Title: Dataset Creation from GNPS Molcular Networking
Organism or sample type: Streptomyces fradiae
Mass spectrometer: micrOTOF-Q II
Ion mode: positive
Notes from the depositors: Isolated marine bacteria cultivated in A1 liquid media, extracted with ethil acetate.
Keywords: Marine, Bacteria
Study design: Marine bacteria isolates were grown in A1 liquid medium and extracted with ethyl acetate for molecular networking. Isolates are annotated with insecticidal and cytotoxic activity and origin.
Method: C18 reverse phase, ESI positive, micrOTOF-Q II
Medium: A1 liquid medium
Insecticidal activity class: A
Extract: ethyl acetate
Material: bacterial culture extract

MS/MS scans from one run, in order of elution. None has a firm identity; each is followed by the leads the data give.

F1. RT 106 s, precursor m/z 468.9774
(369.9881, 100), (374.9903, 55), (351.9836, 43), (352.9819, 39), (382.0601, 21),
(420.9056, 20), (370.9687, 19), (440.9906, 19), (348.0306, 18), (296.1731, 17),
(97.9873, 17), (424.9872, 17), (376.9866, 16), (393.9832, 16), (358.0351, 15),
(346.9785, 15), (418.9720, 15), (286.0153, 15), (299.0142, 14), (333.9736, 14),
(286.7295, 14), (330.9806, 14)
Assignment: Losses from the precursor: CO2 to 424.9872.

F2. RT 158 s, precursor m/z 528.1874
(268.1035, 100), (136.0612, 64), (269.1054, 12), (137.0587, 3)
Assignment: Ranked ion formulas (unconfirmed): C27H30NO10+ 0.25.

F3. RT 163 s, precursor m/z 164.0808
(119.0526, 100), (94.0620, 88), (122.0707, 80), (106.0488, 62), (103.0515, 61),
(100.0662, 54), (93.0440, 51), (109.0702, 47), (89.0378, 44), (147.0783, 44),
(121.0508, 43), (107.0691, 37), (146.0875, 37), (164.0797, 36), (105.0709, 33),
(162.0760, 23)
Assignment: Losses from the precursor: C2H2O to 122.0707.
